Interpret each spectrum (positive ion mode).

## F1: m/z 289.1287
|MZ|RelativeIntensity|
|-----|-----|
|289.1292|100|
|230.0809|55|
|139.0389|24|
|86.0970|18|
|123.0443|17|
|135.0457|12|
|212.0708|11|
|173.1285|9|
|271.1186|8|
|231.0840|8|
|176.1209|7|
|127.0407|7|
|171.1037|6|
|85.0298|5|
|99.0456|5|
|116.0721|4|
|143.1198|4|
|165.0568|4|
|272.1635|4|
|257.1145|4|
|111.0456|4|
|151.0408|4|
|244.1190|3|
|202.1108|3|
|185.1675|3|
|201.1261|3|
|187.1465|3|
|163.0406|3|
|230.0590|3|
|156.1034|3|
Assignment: Ion C14H17N4O3+, likely [M+H]+ of C14H16N4O3; structure open. Elutes at 0.6 min.
Annotated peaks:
- 86.0970 C5H12N+
- 123.0443 C7H7O2+
- 127.0407 C9H5N+•
- 139.0389 C7H7O3+
- 171.1037 C12H13N+•
- 212.0708 C13H10NO2+ loss of CH7N3O
- 230.0809 C13H12NO3+ loss of CH5N3
- 271.1186 C14H15N4O2+ loss of H2O
- 289.1292 C14H17N4O3+ (precursor)

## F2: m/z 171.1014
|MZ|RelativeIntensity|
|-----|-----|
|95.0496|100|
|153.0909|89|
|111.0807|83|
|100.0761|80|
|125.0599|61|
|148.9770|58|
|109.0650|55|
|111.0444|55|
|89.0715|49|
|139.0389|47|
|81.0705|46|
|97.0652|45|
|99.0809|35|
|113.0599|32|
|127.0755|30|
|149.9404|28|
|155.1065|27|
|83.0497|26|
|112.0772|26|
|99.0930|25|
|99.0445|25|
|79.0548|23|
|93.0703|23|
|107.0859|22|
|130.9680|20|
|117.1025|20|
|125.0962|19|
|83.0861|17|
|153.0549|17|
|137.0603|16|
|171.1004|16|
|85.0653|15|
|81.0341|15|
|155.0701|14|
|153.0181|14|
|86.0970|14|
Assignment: Neutral losses: H2O to 153.0909, C2H6O to 125.0599, C2H4O2 to 111.0807, CH2O2 + H2O to 107.0859. Fragments with one fitting formula: 155.1065 C9H15O2+, 155.0701 C8H11O3+, 127.0755 C7H11O2+, 125.0599 C7H9O2+, 117.1025 C5H13N2O+, 113.0599 C6H9O2+, 111.0807 C7H11O+, 111.0444 C6H7O2+, 109.0650 C7H9O+, 107.0859 C8H11+, 100.0761 C5H10NO+, 99.0809 C6H11O+, 99.0445 C5H7O2+, 97.0652 C6H9O+, 95.0496 C6H7O+, 93.0703 C7H9+, 85.0653 C5H9O+, 83.0861 C6H11+, 83.0497 C5H7O+, 81.0705 C6H9+, 81.0341 C5H5O+, 79.0548 C6H7+. Elutes at 0.6 min.

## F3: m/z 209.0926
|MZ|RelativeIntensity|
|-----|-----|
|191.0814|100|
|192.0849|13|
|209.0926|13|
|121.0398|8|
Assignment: Ion formula probably C10H13N2O3+. Elutes at 0.6 min.
Annotated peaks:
- 121.0398 C6H5N2O+ loss of C4H8O2
- 191.0814 C10H11N2O2+ loss of H2O
- 209.0926 C10H13N2O3+ (precursor)

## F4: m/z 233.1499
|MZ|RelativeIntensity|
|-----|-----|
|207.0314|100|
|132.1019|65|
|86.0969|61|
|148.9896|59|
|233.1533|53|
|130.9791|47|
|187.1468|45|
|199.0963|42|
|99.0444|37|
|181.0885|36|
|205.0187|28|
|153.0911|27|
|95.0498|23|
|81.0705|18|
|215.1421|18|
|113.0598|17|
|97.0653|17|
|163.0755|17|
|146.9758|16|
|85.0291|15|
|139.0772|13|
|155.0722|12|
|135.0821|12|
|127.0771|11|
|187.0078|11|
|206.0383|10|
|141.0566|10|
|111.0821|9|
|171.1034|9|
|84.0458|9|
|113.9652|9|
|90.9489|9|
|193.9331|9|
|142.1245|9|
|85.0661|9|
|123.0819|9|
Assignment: Fragments with one fitting formula: 132.1019 C6H14NO2+, 113.0598 C6H9O2+, 99.0444 C5H7O2+, 97.0653 C6H9O+, 95.0498 C6H7O+, 86.0969 C5H12N+, 85.0291 C4H5O2+, 81.0705 C6H9+. Commonly read as 86.0969 (leucine or isoleucine immonium), though other structures fit. Elutes at 0.6 min.

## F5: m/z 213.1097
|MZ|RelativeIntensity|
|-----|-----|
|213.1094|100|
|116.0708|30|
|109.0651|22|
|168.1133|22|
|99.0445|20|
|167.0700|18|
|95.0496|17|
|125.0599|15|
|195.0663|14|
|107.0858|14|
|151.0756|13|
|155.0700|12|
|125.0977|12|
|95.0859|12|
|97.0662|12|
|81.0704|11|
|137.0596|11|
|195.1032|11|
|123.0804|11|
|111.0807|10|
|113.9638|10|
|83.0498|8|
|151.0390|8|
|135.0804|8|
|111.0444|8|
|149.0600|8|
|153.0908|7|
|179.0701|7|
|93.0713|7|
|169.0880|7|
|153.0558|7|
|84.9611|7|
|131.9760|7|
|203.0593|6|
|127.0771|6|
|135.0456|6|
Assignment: Ion formula probably C9H18NaO4+. This spectrum alone may not be enough to confirm it. Elutes at 0.6 min.

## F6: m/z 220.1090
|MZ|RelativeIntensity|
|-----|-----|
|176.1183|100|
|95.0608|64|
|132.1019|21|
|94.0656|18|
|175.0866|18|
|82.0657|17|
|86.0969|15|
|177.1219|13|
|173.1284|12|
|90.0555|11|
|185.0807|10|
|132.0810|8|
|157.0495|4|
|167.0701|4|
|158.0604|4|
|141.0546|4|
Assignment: Ion C11H14N3O2+, likely [M+H]+ of C11H13N3O2; structure open. Elutes at 0.7 min.
Annotated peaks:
- 82.0657 C5H8N+
- 90.0555 C3H8NO2+
- 94.0656 C6H8N+
- 95.0608 C5H7N2+
- 132.0810 C9H10N+ loss of C2H4N2O2
- 158.0604 C10H8NO+ loss of CH6N2O
- 175.0866 C10H11N2O+ loss of CH3NO
- 176.1183 C10H14N3+ loss of CO2

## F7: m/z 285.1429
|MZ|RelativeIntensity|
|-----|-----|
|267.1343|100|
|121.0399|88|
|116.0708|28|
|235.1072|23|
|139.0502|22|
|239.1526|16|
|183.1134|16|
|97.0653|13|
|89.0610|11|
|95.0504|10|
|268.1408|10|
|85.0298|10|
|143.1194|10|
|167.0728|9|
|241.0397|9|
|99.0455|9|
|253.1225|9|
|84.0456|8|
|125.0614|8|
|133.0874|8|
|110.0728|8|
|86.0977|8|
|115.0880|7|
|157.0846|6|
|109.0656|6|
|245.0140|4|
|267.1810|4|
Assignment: Fragments with one fitting formula: 139.0502 C6H7N2O2+, 116.0708 C5H10NO2+, 97.0653 C6H9O+. Elutes at 0.7 min.

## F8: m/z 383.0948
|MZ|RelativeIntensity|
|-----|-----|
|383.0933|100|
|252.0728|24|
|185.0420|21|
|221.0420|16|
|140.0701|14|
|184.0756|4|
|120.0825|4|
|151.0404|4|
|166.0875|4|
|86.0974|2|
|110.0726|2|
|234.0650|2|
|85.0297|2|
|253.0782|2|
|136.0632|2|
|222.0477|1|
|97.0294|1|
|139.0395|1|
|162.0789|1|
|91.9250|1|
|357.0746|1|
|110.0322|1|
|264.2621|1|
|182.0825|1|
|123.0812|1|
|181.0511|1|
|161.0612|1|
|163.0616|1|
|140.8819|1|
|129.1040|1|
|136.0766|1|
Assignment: Neutral losses: C6H10O5 to 221.0420. Fragments with one fitting formula: 139.0395 C7H7O3+. Elutes at 0.7 min.

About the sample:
Sample origin: Homo sapiens
MS platform: Q Exactive
Study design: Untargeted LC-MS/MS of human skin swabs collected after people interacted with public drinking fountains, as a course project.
This injection: material: skin swab
Study: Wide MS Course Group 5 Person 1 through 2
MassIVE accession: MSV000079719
